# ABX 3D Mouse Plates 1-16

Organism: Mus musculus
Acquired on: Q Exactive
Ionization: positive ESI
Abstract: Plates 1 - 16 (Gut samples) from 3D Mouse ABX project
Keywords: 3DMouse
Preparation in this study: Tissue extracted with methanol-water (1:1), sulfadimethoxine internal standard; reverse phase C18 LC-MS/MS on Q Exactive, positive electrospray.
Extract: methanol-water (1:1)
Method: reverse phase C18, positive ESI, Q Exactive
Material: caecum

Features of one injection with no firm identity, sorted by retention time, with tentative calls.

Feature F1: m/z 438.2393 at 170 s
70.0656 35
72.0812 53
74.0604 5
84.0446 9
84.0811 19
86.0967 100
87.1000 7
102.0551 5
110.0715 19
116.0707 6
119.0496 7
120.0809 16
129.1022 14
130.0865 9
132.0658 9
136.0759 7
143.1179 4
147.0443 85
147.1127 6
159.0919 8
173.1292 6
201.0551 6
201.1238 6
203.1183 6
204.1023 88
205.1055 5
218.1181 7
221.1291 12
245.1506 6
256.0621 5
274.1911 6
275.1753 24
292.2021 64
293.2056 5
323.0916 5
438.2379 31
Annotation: Tentatively Dicoumaroyl Spermidine, O=C(C=Cc1ccc(O)cc1)NCCCCNCCCNC(=O)C=Cc1ccc(O)cc1 (C25H31N3O4, [M+H]+).
Peak assignments: 438.2379 = C25H32N3O4+ precursor; 292.2021 = C16H26N3O2+; 275.1753 = C16H23N2O2+; 274.1911 = C16H24N3O+; 245.1506 = C11H21N2O4+; 221.1291 = C12H17N2O2+; 218.1181 = C13H16NO2+; 204.1023 = C12H14NO2+; 203.1183 = C12H15N2O+; 201.1238 = C9H17N2O3+; 201.0551 = C12H9O3+; 173.1292 = C8H17N2O2+; 159.0919 = C10H11N2+; 147.1127 = C6H15N2O2+; 147.0443 = C9H7O2+; 143.1179 = C7H15N2O+; 136.0759 = C8H10NO+; 132.0658 = C5H10NO3+; 130.0865 = C6H12NO2+; 129.1022 = C6H13N2O+; 120.0809 = C8H10N+; 119.0496 = C8H7O+; 116.0707 = C5H10NO2+; 110.0715 = C5H8N3+; 102.0551 = C4H8NO2+; 86.0967 = C5H12N+; 84.0811 = C5H10N+; 84.0446 = C4H6NO+; 74.0604 = C3H8NO+; 72.0812 = C4H10N+; 70.0656 = C4H8N+
Candidates for C25H31N3O4 [M+H]+, with the chance of each: Dicoumaroyl Spermidine, O=C(C=Cc1ccc(O)cc1)NCCCCNCCCNC(=O)C=Cc1ccc(O)cc1 (0.66); O=C1CC(c2ccc(O)cc2)NCCCN(C(=O)C=Cc2ccc(O)cc2)CCCCN1 (0.05); NCCCNCCCCN(C(=O)C=Cc1ccc(O)cc1)C(=O)C=Cc1ccc(O)cc1 (0.03); other (0.26)

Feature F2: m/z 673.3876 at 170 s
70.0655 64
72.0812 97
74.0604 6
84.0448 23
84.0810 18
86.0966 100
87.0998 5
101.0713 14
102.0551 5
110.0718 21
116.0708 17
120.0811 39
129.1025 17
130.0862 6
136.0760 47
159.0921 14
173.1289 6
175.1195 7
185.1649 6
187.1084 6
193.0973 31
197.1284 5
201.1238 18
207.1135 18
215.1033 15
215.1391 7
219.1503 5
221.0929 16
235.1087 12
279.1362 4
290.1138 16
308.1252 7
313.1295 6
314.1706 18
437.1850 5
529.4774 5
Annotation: Small ions: 173.1289 C8H17N2O2+, 159.0921 C10H11N2+, 136.0760 C8H10NO+, 130.0862 C6H12NO2+, 129.1025 C6H13N2O+, 120.0811 C8H10N+, 116.0708 C5H10NO2+, 102.0551 C4H8NO2+, 101.0713 C4H9N2O+, 86.0966 C5H12N+, 84.0810 C5H10N+, 84.0448 C4H6NO+, 74.0604 C3H8NO+, 72.0812 C4H10N+, 70.0655 C4H8N+. No formula scored well. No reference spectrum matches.

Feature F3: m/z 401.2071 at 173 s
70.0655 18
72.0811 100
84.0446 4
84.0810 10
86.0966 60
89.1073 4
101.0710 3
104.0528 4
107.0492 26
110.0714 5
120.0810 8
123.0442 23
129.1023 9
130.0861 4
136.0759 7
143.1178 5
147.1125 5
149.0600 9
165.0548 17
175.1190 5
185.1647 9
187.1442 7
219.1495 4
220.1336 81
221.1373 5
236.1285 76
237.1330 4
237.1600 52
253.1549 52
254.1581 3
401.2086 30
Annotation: Likely formula C22H28N2O5 ([M+H]+, ion C22H29N2O5+).
Peak assignments: 401.2086 = C22H29N2O5+ precursor; 253.1549 = C13H21N2O3+; 237.1600 = C13H21N2O2+; 236.1285 = C13H18NO3+; 220.1336 = C13H18NO2+; 219.1495 = C13H19N2O+; 187.1442 = C9H19N2O2+; 185.1647 = C10H21N2O+; 165.0548 = C9H9O3+; 149.0600 = C9H9O2+; 147.1125 = C6H15N2O2+; 143.1178 = C7H15N2O+; 136.0759 = C8H10NO+; 129.1023 = C6H13N2O+; 123.0442 = C7H7O2+; 120.0810 = C8H10N+; 107.0492 = C7H7O+; 86.0966 = C5H12N+; 84.0810 = C5H10N+; 72.0811 = C4H10N+; 70.0655 = C4H8N+
Candidates for C22H28N2O5 [M+H]+, with the chance of each: O=C(CCc1ccc(O)cc1)NCCCCNC(=O)CCc1ccc(O)c(O)c1 (in silico) (0.22); other (0.78)

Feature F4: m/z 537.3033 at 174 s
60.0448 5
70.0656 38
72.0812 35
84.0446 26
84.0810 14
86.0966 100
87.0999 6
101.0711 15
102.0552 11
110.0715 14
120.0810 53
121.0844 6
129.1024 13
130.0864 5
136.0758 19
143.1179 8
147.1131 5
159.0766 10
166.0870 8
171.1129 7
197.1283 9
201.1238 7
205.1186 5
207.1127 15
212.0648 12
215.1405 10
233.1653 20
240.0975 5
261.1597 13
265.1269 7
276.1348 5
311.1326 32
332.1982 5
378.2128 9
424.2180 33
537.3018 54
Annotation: Small ions: 171.1129 C8H15N2O2+, 166.0870 C9H12NO2+, 159.0766 C6H11N2O3+, 147.1131 C6H15N2O2+, 143.1179 C7H15N2O+, 136.0758 C8H10NO+, 130.0864 C6H12NO2+, 129.1024 C6H13N2O+, 120.0810 C8H10N+, 110.0715 C5H8N3+, 102.0552 C4H8NO2+, 101.0711 C4H9N2O+, 86.0966 C5H12N+, 84.0810 C5H10N+, 84.0446 C4H6NO+, 72.0812 C4H10N+, 70.0656 C4H8N+, 60.0448 C2H6NO+. Tentative formulas, best first: C25H41N6O7+, score 0.22. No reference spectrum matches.

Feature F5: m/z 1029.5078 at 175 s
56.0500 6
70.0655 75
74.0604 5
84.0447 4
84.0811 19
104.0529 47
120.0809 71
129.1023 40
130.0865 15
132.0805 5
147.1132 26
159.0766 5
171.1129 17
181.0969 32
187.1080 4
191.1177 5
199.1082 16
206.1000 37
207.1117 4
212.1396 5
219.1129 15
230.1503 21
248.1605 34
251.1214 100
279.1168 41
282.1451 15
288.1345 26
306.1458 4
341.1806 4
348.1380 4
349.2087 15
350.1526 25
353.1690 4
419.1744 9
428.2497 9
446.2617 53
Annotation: Ion formula probably C48H73N10O13S+.
Peak assignments: 248.1605 = C10H22N3O4+; 230.1503 = C10H20N3O3+; 191.1177 = C11H15N2O+; 181.0969 = C9H13N2O2+; 171.1129 = C8H15N2O2+; 159.0766 = C6H11N2O3+; 147.1132 = C6H15N2O2+; 132.0805 = C9H10N+; 130.0865 = C6H12NO2+; 129.1023 = C6H13N2O+; 120.0809 = C8H10N+; 104.0529 = C4H10NS+; 84.0811 = C5H10N+; 84.0447 = C4H6NO+; 74.0604 = C3H8NO+; 70.0655 = C4H8N+; 56.0500 = C3H6N+
Candidates for C48H72N10O13S [M+H]+, with the chance of each: CSCCC(N)C(=O)NC(Cc1ccccc1)C(=O)NC(C)C(=O)NC(CO)C(=O)NC(Cc1ccccc1)C(=O)N1CCCC1C(=O)NC(C(=O)NC(C(=O)NC(CCCCN)C(=O)O)C(C)O)C(C)O (in silico) (0.12); other (0.88)

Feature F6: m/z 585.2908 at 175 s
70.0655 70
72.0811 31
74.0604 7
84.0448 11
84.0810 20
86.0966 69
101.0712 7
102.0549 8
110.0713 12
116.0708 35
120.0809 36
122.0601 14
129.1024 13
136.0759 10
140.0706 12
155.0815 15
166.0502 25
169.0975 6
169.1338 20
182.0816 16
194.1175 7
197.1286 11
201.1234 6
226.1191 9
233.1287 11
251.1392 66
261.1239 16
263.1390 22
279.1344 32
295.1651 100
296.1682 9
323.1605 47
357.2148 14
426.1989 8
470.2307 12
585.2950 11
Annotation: Small ions: 169.1338 C9H17N2O+, 169.0975 C8H13N2O2+, 155.0815 C7H11N2O2+, 140.0706 C7H10NO2+, 136.0759 C8H10NO+, 129.1024 C6H13N2O+, 122.0601 C7H8NO+, 120.0809 C8H10N+, 116.0708 C5H10NO2+, 110.0713 C5H8N3+, 102.0549 C4H8NO2+, 101.0712 C4H9N2O+, 86.0966 C5H12N+, 84.0810 C5H10N+, 84.0448 C4H6NO+, 74.0604 C3H8NO+, 72.0811 C4H10N+, 70.0655 C4H8N+. No formula scored well. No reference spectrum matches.

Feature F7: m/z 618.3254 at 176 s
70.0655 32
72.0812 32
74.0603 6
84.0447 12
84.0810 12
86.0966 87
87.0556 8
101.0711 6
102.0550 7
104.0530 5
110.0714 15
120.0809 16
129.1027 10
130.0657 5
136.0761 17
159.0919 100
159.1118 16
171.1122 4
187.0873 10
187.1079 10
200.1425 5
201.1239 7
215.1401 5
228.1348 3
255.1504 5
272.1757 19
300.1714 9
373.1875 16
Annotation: Likely formula C29H43N7O8 ([M+H]+, ion C29H44N7O8+). This scan alone may not settle the call.
Peak assignments: 300.1714 = C17H22N3O2+; 272.1757 = C16H22N3O+; 255.1504 = C16H19N2O+; 215.1401 = C10H19N2O3+; 201.1239 = C9H17N2O3+; 187.1079 = C8H15N2O3+; 187.0873 = C11H11N2O+; 171.1122 = C8H15N2O2+; 159.0919 = C10H11N2+; 136.0761 = C8H10NO+; 130.0657 = C9H8N+; 129.1027 = C6H13N2O+; 120.0809 = C8H10N+; 110.0714 = C5H8N3+; 102.0550 = C4H8NO2+; 101.0711 = C4H9N2O+; 87.0556 = C3H7N2O+; 86.0966 = C5H12N+; 84.0810 = C5H10N+; 84.0447 = C4H6NO+; 74.0603 = C3H8NO+; 72.0812 = C4H10N+; 70.0655 = C4H8N+

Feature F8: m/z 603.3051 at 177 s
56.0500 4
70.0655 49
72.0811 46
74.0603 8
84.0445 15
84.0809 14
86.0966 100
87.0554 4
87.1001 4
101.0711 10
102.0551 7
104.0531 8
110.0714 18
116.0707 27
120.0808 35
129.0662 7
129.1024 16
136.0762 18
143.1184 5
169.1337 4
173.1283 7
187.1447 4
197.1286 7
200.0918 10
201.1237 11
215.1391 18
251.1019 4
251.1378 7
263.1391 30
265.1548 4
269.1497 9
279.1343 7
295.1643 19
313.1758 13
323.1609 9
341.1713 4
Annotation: Small ions: 136.0762 C8H10NO+, 129.1024 C6H13N2O+, 129.0662 C5H9N2O2+, 120.0808 C8H10N+, 116.0707 C5H10NO2+, 110.0714 C5H8N3+, 102.0551 C4H8NO2+, 101.0711 C4H9N2O+, 86.0966 C5H12N+, 84.0809 C5H10N+, 84.0445 C4H6NO+, 74.0603 C3H8NO+, 72.0811 C4H10N+, 70.0655 C4H8N+. No formula scored well. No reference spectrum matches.

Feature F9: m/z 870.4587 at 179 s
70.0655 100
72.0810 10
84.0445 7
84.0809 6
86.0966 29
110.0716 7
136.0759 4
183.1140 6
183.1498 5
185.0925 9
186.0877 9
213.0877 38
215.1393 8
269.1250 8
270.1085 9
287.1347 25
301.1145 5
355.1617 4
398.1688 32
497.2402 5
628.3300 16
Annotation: Likely formula C38H63N9O14 ([M+H]+, ion C38H64N9O14+).
Peak assignments: 270.1085 = C11H16N3O5+; 215.1393 = C10H19N2O3+; 186.0877 = C7H12N3O3+; 185.0925 = C8H13N2O3+; 183.1498 = C10H19N2O+; 183.1140 = C9H15N2O2+; 136.0759 = C8H10NO+; 110.0716 = C5H8N3+; 86.0966 = C5H12N+; 84.0809 = C5H10N+; 84.0445 = C4H6NO+; 72.0810 = C4H10N+; 70.0655 = C4H8N+

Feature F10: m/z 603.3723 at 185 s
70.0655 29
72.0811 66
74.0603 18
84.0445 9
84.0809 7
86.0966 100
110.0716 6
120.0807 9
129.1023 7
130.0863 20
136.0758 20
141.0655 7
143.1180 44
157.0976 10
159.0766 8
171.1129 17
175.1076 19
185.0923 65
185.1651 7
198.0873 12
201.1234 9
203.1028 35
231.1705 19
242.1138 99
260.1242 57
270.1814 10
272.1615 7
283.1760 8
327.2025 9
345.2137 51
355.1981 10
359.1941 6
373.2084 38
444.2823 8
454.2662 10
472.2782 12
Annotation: Ion formula probably C27H51N6O9+.
Peak assignments: 472.2782 = C21H38N5O7+; 454.2662 = C21H36N5O6+; 444.2823 = C20H38N5O6+; 373.2084 = C16H29N4O6+; 345.2137 = C15H29N4O5+; 272.1615 = C12H22N3O4+; 270.1814 = C13H24N3O3+; 260.1242 = C10H18N3O5+; 242.1138 = C10H16N3O4+; 231.1705 = C11H23N2O3+; 203.1028 = C8H15N2O4+; 201.1234 = C9H17N2O3+; 198.0873 = C8H12N3O3+; 185.1651 = C10H21N2O+; 185.0923 = C8H13N2O3+; 175.1076 = C7H15N2O3+; 171.1129 = C8H15N2O2+; 159.0766 = C6H11N2O3+; 157.0976 = C7H13N2O2+; 143.1180 = C7H15N2O+; 141.0655 = C6H9N2O2+; 136.0758 = C8H10NO+; 130.0863 = C6H12NO2+; 129.1023 = C6H13N2O+; 120.0807 = C8H10N+; 110.0716 = C5H8N3+; 86.0966 = C5H12N+; 84.0809 = C5H10N+; 84.0445 = C4H6NO+; 74.0603 = C3H8NO+; 72.0811 = C4H10N+; 70.0655 = C4H8N+

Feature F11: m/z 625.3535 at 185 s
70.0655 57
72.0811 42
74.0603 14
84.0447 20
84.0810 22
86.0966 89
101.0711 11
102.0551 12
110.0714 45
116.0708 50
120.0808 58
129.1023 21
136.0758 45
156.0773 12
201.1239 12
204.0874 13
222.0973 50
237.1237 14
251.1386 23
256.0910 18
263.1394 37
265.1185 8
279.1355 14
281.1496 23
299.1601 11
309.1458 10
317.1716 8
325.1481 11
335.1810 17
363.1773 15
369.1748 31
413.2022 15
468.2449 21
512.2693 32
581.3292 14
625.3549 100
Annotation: Small ions: 136.0758 C8H10NO+, 129.1023 C6H13N2O+, 120.0808 C8H10N+, 116.0708 C5H10NO2+, 110.0714 C5H8N3+, 102.0551 C4H8NO2+, 101.0711 C4H9N2O+, 86.0966 C5H12N+, 84.0810 C5H10N+, 84.0447 C4H6NO+, 74.0603 C3H8NO+, 72.0811 C4H10N+, 70.0655 C4H8N+. Tentative formulas, best first: C28H53N2O13+, score 0.12. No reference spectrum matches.

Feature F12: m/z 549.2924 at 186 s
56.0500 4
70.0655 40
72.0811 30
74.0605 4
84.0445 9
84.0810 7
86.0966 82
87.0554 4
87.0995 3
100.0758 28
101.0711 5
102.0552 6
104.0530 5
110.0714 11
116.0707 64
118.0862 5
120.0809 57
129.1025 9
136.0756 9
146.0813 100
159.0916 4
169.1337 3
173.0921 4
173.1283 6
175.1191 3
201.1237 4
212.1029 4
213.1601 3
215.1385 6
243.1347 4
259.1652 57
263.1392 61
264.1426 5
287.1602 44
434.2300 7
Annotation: Likely formula C27H40N4O8 ([M+H]+, ion C27H41N4O8+).
Peak assignments: 434.2300 = C22H32N3O6+; 287.1602 = C13H23N2O5+; 263.1392 = C14H19N2O3+; 259.1652 = C12H23N2O4+; 215.1385 = C10H19N2O3+; 173.1283 = C8H17N2O2+; 159.0916 = C10H11N2+; 146.0813 = C6H12NO3+; 136.0756 = C8H10NO+; 129.1025 = C6H13N2O+; 120.0809 = C8H10N+; 118.0862 = C5H12NO2+; 116.0707 = C5H10NO2+; 110.0714 = C5H8N3+; 102.0552 = C4H8NO2+; 101.0711 = C4H9N2O+; 100.0758 = C5H10NO+; 86.0966 = C5H12N+; 84.0810 = C5H10N+; 84.0445 = C4H6NO+; 72.0811 = C4H10N+; 70.0655 = C4H8N+

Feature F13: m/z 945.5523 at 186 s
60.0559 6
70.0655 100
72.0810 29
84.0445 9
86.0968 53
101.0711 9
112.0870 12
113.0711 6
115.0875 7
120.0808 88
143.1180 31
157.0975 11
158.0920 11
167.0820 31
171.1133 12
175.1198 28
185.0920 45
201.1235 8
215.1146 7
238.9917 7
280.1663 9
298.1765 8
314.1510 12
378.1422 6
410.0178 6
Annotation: Ion formula probably C44H73N12O11+.
Peak assignments: 314.1510 = C17H20N3O3+; 280.1663 = C14H22N3O3+; 215.1146 = C8H15N4O3+; 201.1235 = C9H17N2O3+; 185.0920 = C8H13N2O3+; 175.1198 = C6H15N4O2+; 171.1133 = C8H15N2O2+; 167.0820 = C8H11N2O2+; 158.0920 = C6H12N3O2+; 157.0975 = C7H13N2O2+; 143.1180 = C7H15N2O+; 120.0808 = C8H10N+; 115.0875 = C5H11N2O+; 113.0711 = C5H9N2O+; 112.0870 = C5H10N3+; 101.0711 = C4H9N2O+; 86.0968 = C5H12N+; 84.0445 = C4H6NO+; 72.0810 = C4H10N+; 70.0655 = C4H8N+

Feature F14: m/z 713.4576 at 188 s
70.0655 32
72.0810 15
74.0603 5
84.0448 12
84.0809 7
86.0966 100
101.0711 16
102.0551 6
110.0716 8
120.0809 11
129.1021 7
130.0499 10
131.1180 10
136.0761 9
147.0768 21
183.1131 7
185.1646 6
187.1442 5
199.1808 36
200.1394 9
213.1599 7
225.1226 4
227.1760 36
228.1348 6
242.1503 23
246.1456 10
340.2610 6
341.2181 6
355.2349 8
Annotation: Ion formula probably C33H61N8O9+.
Peak assignments: 242.1503 = C11H20N3O3+; 228.1348 = C10H18N3O3+; 227.1760 = C12H23N2O2+; 213.1599 = C11H21N2O2+; 200.1394 = C9H18N3O2+; 199.1808 = C11H23N2O+; 187.1442 = C9H19N2O2+; 185.1646 = C10H21N2O+; 183.1131 = C9H15N2O2+; 147.0768 = C5H11N2O3+; 136.0761 = C8H10NO+; 131.1180 = C6H15N2O+; 130.0499 = C5H8NO3+; 129.1021 = C6H13N2O+; 120.0809 = C8H10N+; 110.0716 = C5H8N3+; 102.0551 = C4H8NO2+; 101.0711 = C4H9N2O+; 86.0966 = C5H12N+; 84.0809 = C5H10N+; 84.0448 = C4H6NO+; 74.0603 = C3H8NO+; 72.0810 = C4H10N+; 70.0655 = C4H8N+

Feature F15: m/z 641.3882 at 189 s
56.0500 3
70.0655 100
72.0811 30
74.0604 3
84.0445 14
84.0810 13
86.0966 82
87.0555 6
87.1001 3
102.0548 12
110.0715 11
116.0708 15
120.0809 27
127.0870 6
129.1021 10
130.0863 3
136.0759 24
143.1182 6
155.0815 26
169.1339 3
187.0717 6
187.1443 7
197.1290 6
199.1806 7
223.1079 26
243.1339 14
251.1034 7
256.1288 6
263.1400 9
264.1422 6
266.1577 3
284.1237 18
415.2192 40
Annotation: Likely formula C30H52N6O9 ([M+H]+, ion C30H53N6O9+).
Peak assignments: 415.2192 = C18H31N4O7+; 284.1237 = C12H18N3O5+; 263.1400 = C14H19N2O3+; 256.1288 = C11H18N3O4+; 243.1339 = C11H19N2O4+; 223.1079 = C11H15N2O3+; 199.1806 = C11H23N2O+; 197.1290 = C10H17N2O2+; 187.1443 = C9H19N2O2+; 187.0717 = C7H11N2O4+; 155.0815 = C7H11N2O2+; 143.1182 = C7H15N2O+; 136.0759 = C8H10NO+; 129.1021 = C6H13N2O+; 127.0870 = C6H11N2O+; 120.0809 = C8H10N+; 116.0708 = C5H10NO2+; 110.0715 = C5H8N3+; 102.0548 = C4H8NO2+; 87.0555 = C3H7N2O+; 86.0966 = C5H12N+; 84.0810 = C5H10N+; 84.0445 = C4H6NO+; 72.0811 = C4H10N+; 70.0655 = C4H8N+

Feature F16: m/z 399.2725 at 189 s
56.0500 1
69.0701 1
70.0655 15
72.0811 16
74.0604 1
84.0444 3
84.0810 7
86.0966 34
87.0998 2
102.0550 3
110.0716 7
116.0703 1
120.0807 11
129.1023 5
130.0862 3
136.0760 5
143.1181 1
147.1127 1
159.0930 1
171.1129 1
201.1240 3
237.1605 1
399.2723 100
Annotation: Small ions: 136.0760 C8H10NO+, 130.0862 C6H12NO2+, 129.1023 C6H13N2O+, 120.0807 C8H10N+, 110.0716 C5H8N3+, 102.0550 C4H8NO2+, 86.0966 C5H12N+, 84.0810 C5H10N+, 84.0444 C4H6NO+, 72.0811 C4H10N+, 70.0655 C4H8N+. Tentative formulas, best first: C18H35N6O4+, score 0.08. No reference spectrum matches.
